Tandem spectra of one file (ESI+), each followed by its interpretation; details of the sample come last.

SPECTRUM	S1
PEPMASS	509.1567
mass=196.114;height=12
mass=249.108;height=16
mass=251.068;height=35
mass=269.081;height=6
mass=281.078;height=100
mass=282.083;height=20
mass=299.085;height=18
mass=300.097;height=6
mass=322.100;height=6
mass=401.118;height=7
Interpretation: Ion C29H26NaO7+, likely [M+Na]+ of C29H26O7; structure open. This scan alone may not settle the call. Retention time: 351 s.
Fragment ions: 251.068: C14H12NaO3+; 269.081: C16H13O4+; 401.118: C28H17O3+

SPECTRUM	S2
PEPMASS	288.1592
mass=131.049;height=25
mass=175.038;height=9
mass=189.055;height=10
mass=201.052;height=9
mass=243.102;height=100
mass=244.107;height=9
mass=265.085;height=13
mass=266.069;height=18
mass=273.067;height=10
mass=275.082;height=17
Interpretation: Best ion formula, uncertain: C17H22NO3+. Retention time: 364 s.
Fragment ions: 131.049: C9H7O+; 175.038: C10H7O3+; 189.055: C11H9O3+; 243.102: C15H15O3+

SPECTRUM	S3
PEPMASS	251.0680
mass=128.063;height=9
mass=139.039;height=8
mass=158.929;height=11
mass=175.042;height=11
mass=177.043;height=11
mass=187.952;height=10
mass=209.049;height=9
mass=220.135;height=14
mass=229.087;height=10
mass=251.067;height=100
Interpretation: The ion is C14H12NaO3+. Another ion of the same compound would help confirm this. Retention time: 361 s.

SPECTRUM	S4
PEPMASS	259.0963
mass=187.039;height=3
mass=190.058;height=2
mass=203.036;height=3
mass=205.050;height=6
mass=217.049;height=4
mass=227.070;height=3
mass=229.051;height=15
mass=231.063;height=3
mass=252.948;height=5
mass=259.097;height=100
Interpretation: Ion C15H15O4+, likely [M+H]+ of C15H14O4; structure open. Retention time: 341 s.
Fragment ions: 187.039: C11H7O3+; 205.050: C11H9O4+; 217.049: C12H9O4+; 227.070: C14H11O3+; 229.051: C13H9O4+; 259.097: precursor

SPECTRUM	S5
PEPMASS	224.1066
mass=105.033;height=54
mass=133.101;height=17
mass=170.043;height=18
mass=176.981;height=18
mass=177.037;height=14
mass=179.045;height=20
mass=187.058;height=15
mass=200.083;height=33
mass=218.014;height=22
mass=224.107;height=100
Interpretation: The ion is C15H14NO+. This scan alone may not settle the call. Much of the strong signal is not assigned to this ion. Retention time: 345 s.

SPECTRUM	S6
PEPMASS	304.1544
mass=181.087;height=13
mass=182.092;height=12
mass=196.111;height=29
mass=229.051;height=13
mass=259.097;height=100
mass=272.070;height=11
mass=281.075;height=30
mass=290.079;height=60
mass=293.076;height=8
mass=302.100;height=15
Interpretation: Best ion formula, uncertain: C17H22NO4+. Retention time: 351 s.
Fragment ions: 181.087: C10H13O3+; 196.111: C14H14N+; 259.097: C15H15O4+

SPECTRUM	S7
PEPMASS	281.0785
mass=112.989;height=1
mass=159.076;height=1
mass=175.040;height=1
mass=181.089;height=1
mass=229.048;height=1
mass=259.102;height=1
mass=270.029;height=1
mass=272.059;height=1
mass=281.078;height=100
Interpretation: The ion is C15H14NaO4+. Another ion of the same compound would help confirm this. Retention time: 348 s.

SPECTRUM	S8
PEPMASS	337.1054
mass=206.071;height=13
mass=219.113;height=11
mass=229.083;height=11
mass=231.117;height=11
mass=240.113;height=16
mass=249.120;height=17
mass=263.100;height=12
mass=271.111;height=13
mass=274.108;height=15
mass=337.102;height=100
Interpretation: Best ion formula, uncertain: C18H18NaO5+. Another ion of the same compound would help confirm this. Retention time: 339 s.

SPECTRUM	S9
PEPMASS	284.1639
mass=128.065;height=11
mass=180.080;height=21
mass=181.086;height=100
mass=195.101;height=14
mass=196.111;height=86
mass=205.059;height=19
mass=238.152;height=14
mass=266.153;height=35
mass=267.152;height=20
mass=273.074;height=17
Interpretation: Ion C18H22NO2+, likely [M+H]+ of C18H21NO2; structure open. Much of the strong signal is not assigned to this ion. Retention time: 354 s.

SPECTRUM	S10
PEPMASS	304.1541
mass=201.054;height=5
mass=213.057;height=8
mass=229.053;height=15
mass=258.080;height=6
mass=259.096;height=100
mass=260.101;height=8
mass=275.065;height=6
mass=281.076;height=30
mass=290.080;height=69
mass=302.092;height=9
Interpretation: Best ion formula, uncertain: C17H22NO4+. Retention time: 350 s.

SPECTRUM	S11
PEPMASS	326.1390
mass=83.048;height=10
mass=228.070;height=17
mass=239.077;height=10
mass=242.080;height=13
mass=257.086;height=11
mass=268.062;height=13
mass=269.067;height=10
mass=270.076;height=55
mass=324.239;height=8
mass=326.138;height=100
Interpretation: Best ion formula, uncertain: C19H20NO4+. Retention time: 345 s.
Fragment ions: 83.048: C5H7O+; 242.080: C14H12NO3+; 268.062: C15H10NO4+; 270.076: C15H12NO4+; 326.138: precursor
Possible structures for C19H19NO4 [M+H]+ (probability): 0.19 Glycocitrine-I, CC(C)=CCc1c(O)cc(O)c2c(=O)c3cccc(O)c3n(C)c12; 0.10 Junosine, CC(C)=CCc1c(O)cc2c(c1O)c(=O)c1cccc(O)c1n2C; 0.09 Buxifoliadine C, COc1cc2[nH]c3c(O)cccc3c(=O)c2c(O)c1CC=C(C)C; 0.62 not listed

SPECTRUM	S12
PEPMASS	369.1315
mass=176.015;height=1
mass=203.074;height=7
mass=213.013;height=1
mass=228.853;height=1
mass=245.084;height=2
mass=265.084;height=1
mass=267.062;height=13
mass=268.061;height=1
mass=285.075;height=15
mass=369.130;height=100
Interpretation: Ion C19H22NaO6+, likely [M+Na]+ of C19H22O6; structure open. This scan alone may not settle the call. Retention time: 352 s.
Fragment ions: 267.062: C14H12NaO4+; 369.130: precursor

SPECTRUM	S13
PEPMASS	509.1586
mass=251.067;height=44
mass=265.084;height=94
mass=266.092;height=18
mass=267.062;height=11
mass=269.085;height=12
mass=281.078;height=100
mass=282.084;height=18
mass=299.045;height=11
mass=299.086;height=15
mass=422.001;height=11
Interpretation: Ion C29H26NaO7+, likely [M+Na]+ of C29H26O7; structure open. Retention time: 372 s.
Fragment ions: 251.067: C14H12NaO3+; 267.062: C14H12NaO4+; 299.086: C15H16NaO5+

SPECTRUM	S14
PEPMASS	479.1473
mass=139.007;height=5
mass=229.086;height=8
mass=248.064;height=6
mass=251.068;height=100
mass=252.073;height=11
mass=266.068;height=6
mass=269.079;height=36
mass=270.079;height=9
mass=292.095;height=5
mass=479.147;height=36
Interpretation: The ion is C28H24NaO6+. This scan alone may not settle the call. Retention time: 372 s.
Fragment ions: 229.086: C14H13O3+; 479.147: precursor

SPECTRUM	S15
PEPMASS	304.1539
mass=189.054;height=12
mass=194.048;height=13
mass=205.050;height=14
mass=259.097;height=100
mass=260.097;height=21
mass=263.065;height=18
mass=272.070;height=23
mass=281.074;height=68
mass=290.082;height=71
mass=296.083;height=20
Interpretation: Best ion formula, uncertain: C17H22NO4+. Much of the strong signal is not assigned to this ion. Retention time: 369 s.

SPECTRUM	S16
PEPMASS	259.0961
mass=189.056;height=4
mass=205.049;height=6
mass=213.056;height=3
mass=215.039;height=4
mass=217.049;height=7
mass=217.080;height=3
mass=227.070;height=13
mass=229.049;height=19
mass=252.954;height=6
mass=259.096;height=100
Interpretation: Ion C15H15O4+, likely [M+H]+ of C15H14O4; structure open. Retention time: 341 s.
Fragment ions: 205.049: C11H9O4+; 213.056: C13H9O3+; 217.049: C12H9O4+; 227.070: C14H11O3+; 229.049: C13H9O4+; 259.096: precursor

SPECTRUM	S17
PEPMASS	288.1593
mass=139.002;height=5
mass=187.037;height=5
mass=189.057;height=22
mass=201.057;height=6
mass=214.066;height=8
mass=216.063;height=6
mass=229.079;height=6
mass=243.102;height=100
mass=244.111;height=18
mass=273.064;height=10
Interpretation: Best ion formula, uncertain: C17H22NO3+. Retention time: 365 s.
Fragment ions: 243.102: C15H15O3+

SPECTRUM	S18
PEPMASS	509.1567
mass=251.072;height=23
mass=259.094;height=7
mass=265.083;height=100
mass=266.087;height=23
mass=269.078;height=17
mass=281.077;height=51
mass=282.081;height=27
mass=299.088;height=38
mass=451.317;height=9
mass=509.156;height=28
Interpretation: Ion C29H26NaO7+, likely [M+Na]+ of C29H26O7; structure open. Retention time: 371 s.
Fragment ions: 251.072: C16H11O3+; 259.094: C13H16NaO4+; 265.083: C15H14NaO3+; 281.077: C15H14NaO4+; 299.088: C15H16NaO5+; 509.156: precursor

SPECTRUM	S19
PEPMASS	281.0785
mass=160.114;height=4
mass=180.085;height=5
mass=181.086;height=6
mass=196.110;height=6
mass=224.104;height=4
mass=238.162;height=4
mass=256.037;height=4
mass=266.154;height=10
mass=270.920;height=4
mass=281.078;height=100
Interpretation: Best ion formula, uncertain: C15H14NaO4+. This scan alone may not settle the call. Retention time: 346 s.

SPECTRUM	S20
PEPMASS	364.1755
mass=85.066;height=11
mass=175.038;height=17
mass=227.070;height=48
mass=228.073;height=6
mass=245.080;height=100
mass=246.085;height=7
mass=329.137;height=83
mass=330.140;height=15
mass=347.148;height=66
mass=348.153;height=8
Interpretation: [M+NH4]+ of C19H22O6; a weak lead is CC(C)CC(=O)OC1C(O)c2c(ccc3ccc(=O)oc23)OC1(C)C or something close to it. Likely class: Coumarins and derivatives. Retention time: 358 s.
Fragment ions: 85.066: C5H9O+; 175.038: C10H7O3+; 245.080: C14H13O4+; 329.137: C19H21O5+; 347.148: C19H23O6+
Possible structures for C19H22O6 [M+NH4]+ (probability): 0.34 CC(C)CC(=O)OC1C(O)c2c(ccc3ccc(=O)oc23)OC1(C)C; 0.08 CC(C)CC(=O)OC1c2c(ccc3ccc(=O)oc23)OC(C)(C)C1O; 0.06 CCC(C)C(=O)OC1C(O)c2c(ccc3ccc(=O)oc23)OC1(C)C; 0.03 CCC(C)C(=O)OC1c2c(ccc3ccc(=O)oc23)OC(C)(C)C1O; 0.49 not listed

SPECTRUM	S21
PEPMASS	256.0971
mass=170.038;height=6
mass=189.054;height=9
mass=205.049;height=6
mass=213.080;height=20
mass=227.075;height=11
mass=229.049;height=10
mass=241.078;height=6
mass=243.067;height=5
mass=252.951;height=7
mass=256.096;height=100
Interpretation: Best ion formula, uncertain: C15H14NO3+. Retention time: 337 s.

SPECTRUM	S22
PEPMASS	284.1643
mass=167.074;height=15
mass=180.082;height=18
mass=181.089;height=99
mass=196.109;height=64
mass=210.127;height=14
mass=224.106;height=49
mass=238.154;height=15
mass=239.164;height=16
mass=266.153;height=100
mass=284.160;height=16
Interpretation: Ion C18H22NO2+, likely [M+H]+ of C18H21NO2; structure open. Retention time: 346 s.
Fragment ions: 180.082: C13H10N+; 210.127: C15H16N+; 224.106: C15H14NO+; 266.153: C18H20NO+

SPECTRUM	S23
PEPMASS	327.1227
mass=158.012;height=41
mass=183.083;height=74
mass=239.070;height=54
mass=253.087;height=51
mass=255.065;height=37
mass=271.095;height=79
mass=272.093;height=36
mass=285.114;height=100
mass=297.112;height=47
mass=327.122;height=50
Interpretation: Best ion formula, uncertain: C19H19O5+. Retention time: 334 s.

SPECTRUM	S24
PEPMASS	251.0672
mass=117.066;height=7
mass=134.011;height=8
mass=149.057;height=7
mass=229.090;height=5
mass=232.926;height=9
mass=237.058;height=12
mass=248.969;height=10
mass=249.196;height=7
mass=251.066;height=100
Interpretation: Best ion formula, uncertain: C14H12NaO3+. Another ion of the same compound would help confirm this. Retention time: 360 s.

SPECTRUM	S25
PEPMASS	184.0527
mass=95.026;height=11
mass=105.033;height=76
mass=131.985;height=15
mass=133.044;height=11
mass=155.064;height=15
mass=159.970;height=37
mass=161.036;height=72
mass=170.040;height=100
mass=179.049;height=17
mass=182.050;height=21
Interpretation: Best ion formula, uncertain: C9H11ClNO+. Retention time: 339 s.

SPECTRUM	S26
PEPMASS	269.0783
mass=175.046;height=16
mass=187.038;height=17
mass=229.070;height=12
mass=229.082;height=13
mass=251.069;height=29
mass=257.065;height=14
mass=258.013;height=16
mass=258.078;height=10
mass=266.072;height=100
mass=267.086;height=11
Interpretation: The ion is C14H14NaO4+. This scan alone may not settle the call. Much of the strong signal is not assigned to this ion. Retention time: 332 s.

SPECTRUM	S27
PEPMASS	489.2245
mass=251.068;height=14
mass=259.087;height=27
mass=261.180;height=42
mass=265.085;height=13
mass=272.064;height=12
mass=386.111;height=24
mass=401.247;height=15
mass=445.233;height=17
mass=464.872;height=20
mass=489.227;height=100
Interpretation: The ion is C28H34NaO6+. This scan alone may not settle the call. Retention time: 342 s.

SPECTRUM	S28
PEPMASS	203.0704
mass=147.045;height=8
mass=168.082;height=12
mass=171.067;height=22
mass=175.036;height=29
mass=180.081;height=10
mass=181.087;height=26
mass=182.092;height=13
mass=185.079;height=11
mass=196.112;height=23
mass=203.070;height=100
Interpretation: Best ion formula, uncertain: C12H11O3+. This scan alone may not settle the call. Much of the strong signal is not assigned to this ion. Retention time: 353 s.

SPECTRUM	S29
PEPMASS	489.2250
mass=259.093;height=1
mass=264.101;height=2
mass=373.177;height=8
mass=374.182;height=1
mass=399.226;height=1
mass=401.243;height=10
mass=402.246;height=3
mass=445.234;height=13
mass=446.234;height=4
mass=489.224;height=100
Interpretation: Ion C28H34NaO6+, likely [M+Na]+ of C28H34O6; structure open. Retention time: 339 s.
Fragment ions: 259.093: C13H16NaO4+; 399.226: C26H32NaO2+; 401.243: C26H34NaO2+; 445.234: C27H34NaO4+; 489.224: precursor

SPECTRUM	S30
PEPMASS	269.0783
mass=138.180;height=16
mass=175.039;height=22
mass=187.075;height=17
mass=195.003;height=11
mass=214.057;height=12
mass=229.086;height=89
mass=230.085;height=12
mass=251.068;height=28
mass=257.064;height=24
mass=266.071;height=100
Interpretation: The ion is C14H14NaO4+. This scan alone may not settle the call. Retention time: 331 s.

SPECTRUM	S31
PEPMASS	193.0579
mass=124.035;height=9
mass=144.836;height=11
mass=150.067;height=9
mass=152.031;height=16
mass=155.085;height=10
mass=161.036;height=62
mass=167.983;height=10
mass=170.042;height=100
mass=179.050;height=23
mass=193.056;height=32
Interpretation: Likely calcium adduct ion: CaC6H17O2S+. Retention time: 359 s.

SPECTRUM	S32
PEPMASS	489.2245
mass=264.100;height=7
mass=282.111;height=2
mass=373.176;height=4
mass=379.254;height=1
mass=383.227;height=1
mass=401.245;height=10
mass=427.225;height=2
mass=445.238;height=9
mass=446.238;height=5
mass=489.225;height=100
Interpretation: Ion C28H34NaO6+, likely [M+Na]+ of C28H34O6; structure open. Retention time: 338 s.
Fragment ions: 373.176: C23H26NaO3+; 427.225: C27H32NaO3+; 445.238: C27H34NaO4+; 489.225: precursor

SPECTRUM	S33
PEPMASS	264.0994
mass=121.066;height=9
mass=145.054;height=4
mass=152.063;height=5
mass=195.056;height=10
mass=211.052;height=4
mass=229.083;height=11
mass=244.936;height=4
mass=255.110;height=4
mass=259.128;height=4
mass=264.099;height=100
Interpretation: Best ion formula, uncertain: C15H15NNaO2+. Another ion of the same compound would help confirm this. Retention time: 337 s.

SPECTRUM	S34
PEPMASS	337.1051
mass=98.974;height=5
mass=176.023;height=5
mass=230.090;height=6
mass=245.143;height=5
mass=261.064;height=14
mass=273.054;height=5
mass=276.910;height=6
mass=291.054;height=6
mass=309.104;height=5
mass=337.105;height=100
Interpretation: The ion is C18H18NaO5+. Another ion of the same compound would help confirm this. Retention time: 335 s.

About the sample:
Source: Citrus sinensis
Acquired on: maXis 4G
Preparation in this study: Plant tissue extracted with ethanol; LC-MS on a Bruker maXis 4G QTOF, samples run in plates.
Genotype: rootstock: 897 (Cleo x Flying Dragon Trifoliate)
Strain: Ruby Red
Hlb disease rating: 4.5
Material: Roots
Health: Sick
Title: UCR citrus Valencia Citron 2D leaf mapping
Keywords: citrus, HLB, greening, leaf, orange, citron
